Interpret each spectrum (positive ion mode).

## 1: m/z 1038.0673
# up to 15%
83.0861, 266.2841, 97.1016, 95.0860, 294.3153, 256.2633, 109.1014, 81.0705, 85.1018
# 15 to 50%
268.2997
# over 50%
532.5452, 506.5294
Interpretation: Small ions: 97.1016 C7H13+, 95.0860 C7H11+, 83.0861 C6H11+. Formula: undetermined. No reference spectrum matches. CE 30.

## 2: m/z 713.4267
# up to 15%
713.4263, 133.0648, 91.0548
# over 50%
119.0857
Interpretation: Formula candidates: C41H61O10+ (score 0.83, explains 88%). The first would be C41H60O10 as [M+H]+. Under C41H61O10+: fragments: 133.0648 C9H9O+, 119.0857 C9H11+, 91.0548 C7H7+. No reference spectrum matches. CE 30.

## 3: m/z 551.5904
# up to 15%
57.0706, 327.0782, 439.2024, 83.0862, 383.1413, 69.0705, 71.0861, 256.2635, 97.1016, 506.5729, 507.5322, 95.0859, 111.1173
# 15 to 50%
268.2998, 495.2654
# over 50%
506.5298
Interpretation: Small ions: 83.0862 C6H11+, 71.0861 C5H11+, 69.0705 C5H9+. Formula: undetermined. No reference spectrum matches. CE 30.

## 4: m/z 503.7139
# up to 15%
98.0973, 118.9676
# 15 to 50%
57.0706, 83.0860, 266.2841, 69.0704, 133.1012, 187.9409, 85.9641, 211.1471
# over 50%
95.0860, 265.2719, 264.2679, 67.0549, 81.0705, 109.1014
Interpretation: Small ions: 95.0860 C7H11+, 81.0705 C6H9+, 67.0549 C5H7+. Formula: undetermined. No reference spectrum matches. CE 30.

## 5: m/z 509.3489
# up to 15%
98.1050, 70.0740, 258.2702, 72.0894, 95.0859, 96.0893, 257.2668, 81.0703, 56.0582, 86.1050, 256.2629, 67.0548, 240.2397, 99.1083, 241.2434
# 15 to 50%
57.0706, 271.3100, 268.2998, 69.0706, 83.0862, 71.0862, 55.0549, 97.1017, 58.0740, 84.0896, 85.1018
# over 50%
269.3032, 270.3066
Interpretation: Small ions: 83.0862 C6H11+, 71.0862 C5H11+, 69.0706 C5H9+. Formula: undetermined. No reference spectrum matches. CE 30.

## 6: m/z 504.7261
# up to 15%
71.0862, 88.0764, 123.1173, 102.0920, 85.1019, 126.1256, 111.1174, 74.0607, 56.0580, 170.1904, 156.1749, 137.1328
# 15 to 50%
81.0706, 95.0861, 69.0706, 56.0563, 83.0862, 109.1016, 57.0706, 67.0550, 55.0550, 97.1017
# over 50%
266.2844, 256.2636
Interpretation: Small ions: 95.0861 C7H11+, 81.0706 C6H9+, 69.0706 C5H9+. Formula: undetermined. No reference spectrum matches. CE 30.

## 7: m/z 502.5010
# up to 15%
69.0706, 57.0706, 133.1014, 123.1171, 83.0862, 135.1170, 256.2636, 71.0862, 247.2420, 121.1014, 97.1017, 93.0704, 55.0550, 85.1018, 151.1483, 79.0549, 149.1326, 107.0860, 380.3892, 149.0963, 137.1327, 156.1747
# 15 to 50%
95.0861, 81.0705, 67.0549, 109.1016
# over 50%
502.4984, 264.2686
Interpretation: Fragments: 264.2686 C18H34N+, 109.1016 C8H13+, 95.0861 C7H11+, 81.0705 C6H9+, 69.0706 C5H9+, 67.0549 C5H7+. Tentative composition C34H64NO+. CE 30.
Ranked candidates for C34H63NO [M+H]+: CCC=CCC=CCC=CCCCCCCCCNC(=O)CCCCCCCCCCCCCCC (in silico) 20% | something else 80%

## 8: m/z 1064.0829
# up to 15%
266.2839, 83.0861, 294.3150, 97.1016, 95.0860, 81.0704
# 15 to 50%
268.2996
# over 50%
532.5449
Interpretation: Tentative composition C72H139N2O2+. This ion alone may not settle the call. Much of the strong signal is not assigned to this ion. CE 30.

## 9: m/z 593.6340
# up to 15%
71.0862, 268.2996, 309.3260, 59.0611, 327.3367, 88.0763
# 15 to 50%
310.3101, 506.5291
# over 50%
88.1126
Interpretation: Assigned ions: 88.1126 C5H14N+, 71.0862 C5H11+, 59.0611 C2H7N2+. Tentative composition C39H81N2O+. CE 30.

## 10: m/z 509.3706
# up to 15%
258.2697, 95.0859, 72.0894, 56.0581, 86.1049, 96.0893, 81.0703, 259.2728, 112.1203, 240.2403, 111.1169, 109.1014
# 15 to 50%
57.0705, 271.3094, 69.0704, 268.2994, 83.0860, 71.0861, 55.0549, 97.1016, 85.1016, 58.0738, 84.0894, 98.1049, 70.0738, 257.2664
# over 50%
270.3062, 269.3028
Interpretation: Small ions: 83.0860 C6H11+, 69.0704 C5H9+, 57.0705 C4H9+. Formula: undetermined. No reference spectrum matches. CE 30.

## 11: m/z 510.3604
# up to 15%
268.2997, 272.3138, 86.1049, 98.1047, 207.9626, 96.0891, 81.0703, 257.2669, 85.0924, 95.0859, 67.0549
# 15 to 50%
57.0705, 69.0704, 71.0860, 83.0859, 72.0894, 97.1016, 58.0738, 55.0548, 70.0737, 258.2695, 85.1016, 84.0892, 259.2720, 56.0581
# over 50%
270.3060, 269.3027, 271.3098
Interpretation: Small ions: 71.0860 C5H11+, 69.0704 C5H9+, 57.0705 C4H9+. Formula: undetermined. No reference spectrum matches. CE 30.

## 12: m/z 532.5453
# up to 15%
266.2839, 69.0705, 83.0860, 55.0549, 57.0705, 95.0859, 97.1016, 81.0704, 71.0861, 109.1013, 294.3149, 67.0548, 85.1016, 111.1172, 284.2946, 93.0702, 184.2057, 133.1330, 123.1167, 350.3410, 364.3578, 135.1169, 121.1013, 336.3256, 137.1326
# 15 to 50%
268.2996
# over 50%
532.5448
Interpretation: Main product ions: 97.1016 C7H13+, 95.0859 C7H11+, 83.0860 C6H11+, 69.0705 C5H9+, 57.0705 C4H9+, 55.0549 C4H7+. Composition C36H70NO+; not identified further. CE 30.
Ranked candidates: 12-hydroxy-N-[(Z)-octadec-9-enyl]octadecanamide, CCCCCCCCC=CCCCCCCCCNC(=O)CCCCCCCCCCC(O)CCCCCC as [M+H-H2O]+ 15% | N-[(9Z,12Z)-octadeca-9,12-dienyl]octadecanamide, CCCCCC=CCC=CCCCCCCCCNC(=O)CCCCCCCCCCCCCCCCC as [M+H]+ 12% | N-(18-hydroxyoctadecyl)octadec-9-enamide, CCCCCCCCC=CCCCCCCCC(=O)NCCCCCCCCCCCCCCCCCCO as [M+H-H2O]+ 4% | something else 69%

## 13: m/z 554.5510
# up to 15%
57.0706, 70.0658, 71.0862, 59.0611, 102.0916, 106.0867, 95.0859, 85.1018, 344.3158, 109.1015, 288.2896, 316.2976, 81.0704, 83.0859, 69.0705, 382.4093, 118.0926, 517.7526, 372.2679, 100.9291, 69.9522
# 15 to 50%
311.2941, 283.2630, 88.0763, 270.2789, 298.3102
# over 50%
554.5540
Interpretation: Main product ions: 95.0859 C7H11+, 71.0862 C5H11+, 57.0706 C4H9+. Composition C35H72NO3+; not identified further. CE 30.

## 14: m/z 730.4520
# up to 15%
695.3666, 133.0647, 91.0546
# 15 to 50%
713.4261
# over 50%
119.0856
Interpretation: Precursor loses NH3 to 713.4261. Small ions: 119.0856 C9H11+. Formula: undetermined. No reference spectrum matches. CE 30.

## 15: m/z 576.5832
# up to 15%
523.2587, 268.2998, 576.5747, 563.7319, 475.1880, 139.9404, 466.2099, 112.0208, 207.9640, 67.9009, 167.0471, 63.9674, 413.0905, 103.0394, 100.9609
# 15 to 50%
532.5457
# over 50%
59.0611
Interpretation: Small ions: 59.0611 C2H7N2+. Formula candidates: C37H74N3O+ (score 0.08, explains 33%). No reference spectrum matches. CE 30.

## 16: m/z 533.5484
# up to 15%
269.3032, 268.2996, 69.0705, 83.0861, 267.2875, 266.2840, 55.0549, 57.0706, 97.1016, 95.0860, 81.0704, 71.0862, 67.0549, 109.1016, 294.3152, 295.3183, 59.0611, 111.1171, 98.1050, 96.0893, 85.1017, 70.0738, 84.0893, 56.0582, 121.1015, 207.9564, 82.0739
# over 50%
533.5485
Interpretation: Tentative composition C36H70NO+. The selected precursor is its M+1 isotope peak. CE 30.

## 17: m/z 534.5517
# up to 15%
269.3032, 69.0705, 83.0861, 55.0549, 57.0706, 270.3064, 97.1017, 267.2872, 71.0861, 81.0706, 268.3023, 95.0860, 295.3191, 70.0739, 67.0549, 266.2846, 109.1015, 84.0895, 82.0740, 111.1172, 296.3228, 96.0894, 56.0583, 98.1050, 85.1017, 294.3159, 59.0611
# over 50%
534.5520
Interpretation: Tentative composition C36H70NO+. The selected precursor is its M+2 isotope peak. CE 30.

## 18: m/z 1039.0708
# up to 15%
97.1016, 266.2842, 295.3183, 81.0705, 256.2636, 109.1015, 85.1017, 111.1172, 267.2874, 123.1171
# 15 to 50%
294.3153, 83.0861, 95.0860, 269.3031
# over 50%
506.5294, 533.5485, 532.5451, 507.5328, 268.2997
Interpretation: Small ions: 97.1016 C7H13+, 95.0860 C7H11+, 83.0861 C6H11+. Formula: undetermined. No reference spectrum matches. CE 30.

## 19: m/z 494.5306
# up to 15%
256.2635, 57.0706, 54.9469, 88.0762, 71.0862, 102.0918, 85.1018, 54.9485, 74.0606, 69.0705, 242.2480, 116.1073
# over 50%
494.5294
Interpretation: Fragment formulas: 256.2635 C16H34NO+, 88.0762 C4H10NO+, 71.0862 C5H11+, 57.0706 C4H9+. Tentative composition C33H68NO+. CE 30.
Ranked candidates for C33H67NO [M+H]+: CCCCCCCCCCCCCCCCCNC(=O)CCCCCCCCCCCCCCC (in silico) 20% | something else 80%
